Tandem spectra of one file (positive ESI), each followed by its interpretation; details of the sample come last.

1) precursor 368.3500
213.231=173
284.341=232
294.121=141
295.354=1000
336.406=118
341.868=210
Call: Ion formula probably C23H46NO2+. This scan alone may not settle the call. Much of the strong signal is not assigned to this ion. Retention 1785 s.

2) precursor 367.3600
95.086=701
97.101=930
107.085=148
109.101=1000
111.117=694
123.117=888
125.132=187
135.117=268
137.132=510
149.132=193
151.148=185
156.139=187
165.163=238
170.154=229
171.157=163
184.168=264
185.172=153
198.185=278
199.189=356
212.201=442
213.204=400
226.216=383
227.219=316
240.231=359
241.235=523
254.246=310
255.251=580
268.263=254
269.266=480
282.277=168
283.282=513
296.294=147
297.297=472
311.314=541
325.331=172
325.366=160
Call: Small ions: 151.148 C11H19+, 137.132 C10H17+, 135.117 C10H15+, 125.132 C9H17+, 123.117 C9H15+, 111.117 C8H15+, 109.101 C8H13+, 107.085 C8H11+, 97.101 C7H13+, 95.086 C7H11+. Retention 1786 s.

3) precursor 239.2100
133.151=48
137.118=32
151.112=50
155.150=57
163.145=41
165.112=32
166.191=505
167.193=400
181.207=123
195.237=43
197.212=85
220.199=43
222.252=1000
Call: Ion formula probably C14H27N2O+. This scan alone may not settle the call. Much of the strong signal is not assigned to this ion. Retention 1797 s.

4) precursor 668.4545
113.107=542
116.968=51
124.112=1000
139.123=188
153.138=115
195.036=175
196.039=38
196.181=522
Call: Small ions: 153.138 C9H17N2+, 139.123 C8H15N2+, 124.112 C8H14N+, 113.107 C6H13N2+. Retention 1809 s.

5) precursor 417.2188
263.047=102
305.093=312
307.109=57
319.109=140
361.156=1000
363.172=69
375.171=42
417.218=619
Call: Neutral losses: C4H8 to 361.156. Candidate ion formulas, none certain: C23H33N2O3S+ 0.18; C24H34O4P+ 0.10. Retention 1805 s.

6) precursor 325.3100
93.070=115 <C7H9+>
95.085=917 <C7H11+>
97.101=797 <C7H13+>
99.080=320 <C6H11O+>
100.076=484
107.085=231 <C8H11+>
109.101=1000 <C8H13+>
111.080=190 <C7H11O+>
111.117=601 <C8H15+>
115.075=195 <C6H11O2+>
121.101=428 <C9H13+>
123.117=589 <C9H15+>
125.096=240 <C8H13O+>
125.132=142 <C9H17+>
129.091=239 <C7H13O2+>
135.080=125
135.117=293 <C10H15+>
137.132=289 <C10H17+>
139.112=401 <C9H15O+>
143.107=124 <C8H15O2+>
149.132=330 <C11H17+>
151.148=229 <C11H19+>
153.127=200 <C10H17O+>
161.096=333
163.111=127
163.148=303 <C12H19+>
165.163=147 <C12H21+>
167.143=157 <C11H19O+>
177.163=144 <C13H21+>
181.158=141 <C12H21O+>
191.180=131
269.187=199
282.316=156
289.290=123 <C21H37+ loss of 2 H2O>
297.298=120
307.298=319 <C21H39O+ loss of H2O>
Call: Likely formula C21H40O2 ([M+H]+, ion C21H41O2+). (p = 0.89). Retention 1812 s.

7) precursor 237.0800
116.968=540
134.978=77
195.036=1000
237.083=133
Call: Reads as calcium adduct ion (CaC8H21O3S+). (p = 0.93). Retention 1796 s.

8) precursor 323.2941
95.086=838 <C7H11+>
97.101=397 <C7H13+>
99.080=100 <C6H11O+>
107.086=112 <C8H11+>
109.065=106 <C7H9O+>
109.101=1000 <C8H13+>
111.080=92 <C7H11O+>
111.117=233 <C8H15+>
112.076=179
113.060=240 <C6H9O2+>
121.101=197 <C9H13+>
123.080=191 <C8H11O+>
123.117=881 <C9H15+>
125.096=113 <C8H13O+>
127.075=135 <C7H11O2+>
135.117=146 <C10H15+>
137.096=206 <C9H13O+>
137.132=553 <C10H17+>
149.132=107 <C11H17+>
151.111=122 <C10H15O+>
151.148=373 <C11H19+>
155.107=138 <C9H15O2+>
163.148=130 <C12H19+>
165.127=155 <C11H17O+>
165.163=187 <C12H21+>
179.143=146 <C12H19O+>
179.179=138 <C13H23+>
183.137=98 <C11H19O2+>
193.158=120 <C13H21O+>
193.195=107 <C14H25+>
221.190=128 <C15H25O+>
262.253=90
287.273=112 <C21H35+ loss of 2 H2O>
294.162=126
304.300=283
305.282=245 <C21H37O+ loss of H2O>
Call: Likely formula C21H38O2 ([M+H]+, ion C21H39O2+). (p = 0.79). Retention 1817 s.
Chance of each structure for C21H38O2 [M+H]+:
- 0.15 3-Hexadecyl-5-methylfuran-2(5H)-one, CCCCCCCCCCCCCCCCC1=CC(C)OC1=O
- 0.85 something else

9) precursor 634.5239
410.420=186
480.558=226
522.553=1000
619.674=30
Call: Likely inorganic or metal-containing ion. (p = 0.80). Retention 1799 s.

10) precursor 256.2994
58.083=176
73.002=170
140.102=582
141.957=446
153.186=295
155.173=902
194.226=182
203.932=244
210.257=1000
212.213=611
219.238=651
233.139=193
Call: Ion formula probably C17H38N+. Much of the strong signal is not assigned to this ion. Retention 1797 s.

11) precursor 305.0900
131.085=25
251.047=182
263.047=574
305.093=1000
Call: Candidate ion formulas, none certain: C18H13N2O3+ 0.16. Retention 1816 s.

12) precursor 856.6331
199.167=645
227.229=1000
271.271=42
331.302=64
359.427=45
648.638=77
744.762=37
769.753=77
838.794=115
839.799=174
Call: Ion formula probably C44H90NO14+. This scan alone may not settle the call. Much of the strong signal is not assigned to this ion. Retention 1804 s.

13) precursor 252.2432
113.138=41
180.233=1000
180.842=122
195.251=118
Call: Ion formula C15H30N3+; adduct and structure open. This scan alone may not settle the call. Much of the strong signal is not assigned to this ion. Retention 1786 s.

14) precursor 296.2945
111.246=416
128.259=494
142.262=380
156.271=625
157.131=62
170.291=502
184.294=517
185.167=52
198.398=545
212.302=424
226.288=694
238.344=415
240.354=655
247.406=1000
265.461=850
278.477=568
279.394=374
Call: Ion formula C19H38NO+; adduct and structure open. This scan alone may not settle the call. Retention 1788 s.

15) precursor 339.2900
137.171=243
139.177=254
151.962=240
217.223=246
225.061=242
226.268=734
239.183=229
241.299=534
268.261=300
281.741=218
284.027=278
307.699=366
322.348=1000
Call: Ion formula C21H39O3+; adduct and structure open. This scan alone may not settle the call. Much of the strong signal is not assigned to this ion. Retention 1788 s.

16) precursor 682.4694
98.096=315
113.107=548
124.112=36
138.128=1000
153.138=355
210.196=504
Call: Small ions: 153.138 C9H17N2+, 138.128 C9H16N+, 113.107 C6H13N2+, 98.096 C6H12N+. Retention 1819 s.

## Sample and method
Organism: Homo sapiens
Mass spectrometer: LTQ Orbitrap Velos
Method: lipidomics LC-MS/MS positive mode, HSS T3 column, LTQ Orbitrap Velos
Treatment: mock infection
Material: primary human airway epithelial cells
Time: 36 h
Dataset: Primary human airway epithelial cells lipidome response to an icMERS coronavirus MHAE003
